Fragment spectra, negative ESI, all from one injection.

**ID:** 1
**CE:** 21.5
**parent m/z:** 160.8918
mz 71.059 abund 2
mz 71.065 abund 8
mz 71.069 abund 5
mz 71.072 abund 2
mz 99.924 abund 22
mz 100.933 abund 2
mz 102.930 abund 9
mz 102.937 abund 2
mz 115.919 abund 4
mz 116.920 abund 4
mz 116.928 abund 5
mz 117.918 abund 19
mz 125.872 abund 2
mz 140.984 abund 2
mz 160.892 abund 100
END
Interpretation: Likely inorganic or metal-containing ion. The spectrum may be mixed. RT = 32.4 min

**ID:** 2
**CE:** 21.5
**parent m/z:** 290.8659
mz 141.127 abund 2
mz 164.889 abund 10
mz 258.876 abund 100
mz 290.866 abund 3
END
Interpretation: Likely inorganic or metal-containing ion. This scan alone may not settle the call. RT = 32.3 min

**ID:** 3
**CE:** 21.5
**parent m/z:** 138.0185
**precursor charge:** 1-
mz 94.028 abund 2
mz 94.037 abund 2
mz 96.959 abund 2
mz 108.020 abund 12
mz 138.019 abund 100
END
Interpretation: Likely inorganic or metal-containing ion. This scan alone may not settle the call. RT = 32.4 min

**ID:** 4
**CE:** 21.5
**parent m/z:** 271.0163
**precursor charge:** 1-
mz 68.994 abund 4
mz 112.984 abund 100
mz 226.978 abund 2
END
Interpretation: Likely inorganic or metal-containing ion. This scan alone may not settle the call. RT = 32.4 min

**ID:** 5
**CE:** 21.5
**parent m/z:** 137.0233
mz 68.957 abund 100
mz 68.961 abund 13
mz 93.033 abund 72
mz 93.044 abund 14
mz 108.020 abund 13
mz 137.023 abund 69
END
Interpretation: Losses from the precursor: CO2 to 93.033, C5H8 to 68.961. RT = 32.3 min

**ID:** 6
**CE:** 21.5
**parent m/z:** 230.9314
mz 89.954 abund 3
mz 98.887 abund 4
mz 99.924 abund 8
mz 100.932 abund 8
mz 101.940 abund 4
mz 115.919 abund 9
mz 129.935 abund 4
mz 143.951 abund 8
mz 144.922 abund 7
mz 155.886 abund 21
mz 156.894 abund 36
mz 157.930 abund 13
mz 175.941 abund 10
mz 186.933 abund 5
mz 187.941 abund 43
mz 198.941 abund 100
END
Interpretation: Likely inorganic or metal-containing ion. RT = 32.4 min

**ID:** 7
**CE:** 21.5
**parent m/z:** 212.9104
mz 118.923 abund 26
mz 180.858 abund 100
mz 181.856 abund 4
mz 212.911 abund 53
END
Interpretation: Likely inorganic or metal-containing ion. The spectrum may be mixed. RT = 32.4 min

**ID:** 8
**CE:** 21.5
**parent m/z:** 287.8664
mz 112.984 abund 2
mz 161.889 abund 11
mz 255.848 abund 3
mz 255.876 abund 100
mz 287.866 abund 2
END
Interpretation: Likely inorganic or metal-containing ion. This scan alone may not settle the call. RT = 32.3 min

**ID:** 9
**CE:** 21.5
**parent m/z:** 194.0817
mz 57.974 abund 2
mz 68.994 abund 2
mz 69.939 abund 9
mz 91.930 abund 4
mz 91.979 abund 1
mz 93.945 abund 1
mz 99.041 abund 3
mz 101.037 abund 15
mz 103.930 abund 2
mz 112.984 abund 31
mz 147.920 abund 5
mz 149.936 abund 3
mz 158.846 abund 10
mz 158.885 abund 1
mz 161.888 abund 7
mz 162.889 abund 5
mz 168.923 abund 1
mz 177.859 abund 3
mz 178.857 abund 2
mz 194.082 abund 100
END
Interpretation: Likely inorganic or metal-containing ion. This scan alone may not settle the call. RT = 32.4 min

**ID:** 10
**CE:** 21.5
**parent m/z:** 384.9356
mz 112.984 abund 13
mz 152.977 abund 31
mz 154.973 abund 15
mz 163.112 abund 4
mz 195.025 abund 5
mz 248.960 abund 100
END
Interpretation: Likely inorganic or metal-containing ion. The spectrum may be mixed. RT = 32.4 min

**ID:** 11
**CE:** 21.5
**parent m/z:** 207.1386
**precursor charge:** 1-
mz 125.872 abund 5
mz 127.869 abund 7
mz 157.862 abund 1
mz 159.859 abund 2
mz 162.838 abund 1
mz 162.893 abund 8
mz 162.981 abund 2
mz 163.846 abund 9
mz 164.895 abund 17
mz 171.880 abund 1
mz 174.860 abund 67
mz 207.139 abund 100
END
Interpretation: Composition C13H19O2-; not identified further. Possibly formed in the source. The spectrum may be mixed. RT = 32.4 min

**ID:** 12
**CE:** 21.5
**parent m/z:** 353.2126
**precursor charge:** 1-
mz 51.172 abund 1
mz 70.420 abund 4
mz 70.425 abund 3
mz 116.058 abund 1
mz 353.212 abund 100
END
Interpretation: Ion formula probably C23H29O3-. This scan alone may not settle the call. RT = 32.4 min

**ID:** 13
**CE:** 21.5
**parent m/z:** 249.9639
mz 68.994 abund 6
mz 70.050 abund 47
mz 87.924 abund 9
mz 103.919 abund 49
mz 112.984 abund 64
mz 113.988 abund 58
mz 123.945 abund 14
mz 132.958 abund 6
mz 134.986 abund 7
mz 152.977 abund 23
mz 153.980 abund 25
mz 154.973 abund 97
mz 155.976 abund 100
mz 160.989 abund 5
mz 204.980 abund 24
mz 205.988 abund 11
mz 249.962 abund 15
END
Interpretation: Likely inorganic or metal-containing ion. The spectrum may be mixed. RT = 32.4 min

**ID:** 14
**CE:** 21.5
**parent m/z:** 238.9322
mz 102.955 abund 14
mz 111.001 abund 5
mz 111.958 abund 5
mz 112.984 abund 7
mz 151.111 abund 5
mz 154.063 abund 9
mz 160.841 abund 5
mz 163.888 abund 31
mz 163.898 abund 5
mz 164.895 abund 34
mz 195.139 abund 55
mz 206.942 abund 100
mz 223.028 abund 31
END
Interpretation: Likely inorganic or metal-containing ion. The spectrum may be mixed. RT = 32.4 min

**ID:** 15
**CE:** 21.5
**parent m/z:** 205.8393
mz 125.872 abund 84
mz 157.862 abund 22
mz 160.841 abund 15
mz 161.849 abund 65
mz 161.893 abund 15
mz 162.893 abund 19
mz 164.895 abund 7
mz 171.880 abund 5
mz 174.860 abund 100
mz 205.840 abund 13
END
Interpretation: Likely inorganic or metal-containing ion. RT = 32.4 min

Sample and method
Species: Solanum lycopersicum
Mass spectrometer: Thermo Q Exactive Plus Orbitrap
Material: roots
Strain: Moneymaker
Treatment: control (no waterlogging)
Extract: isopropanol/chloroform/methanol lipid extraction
Method: C30 reversed phase, negative mode
Sample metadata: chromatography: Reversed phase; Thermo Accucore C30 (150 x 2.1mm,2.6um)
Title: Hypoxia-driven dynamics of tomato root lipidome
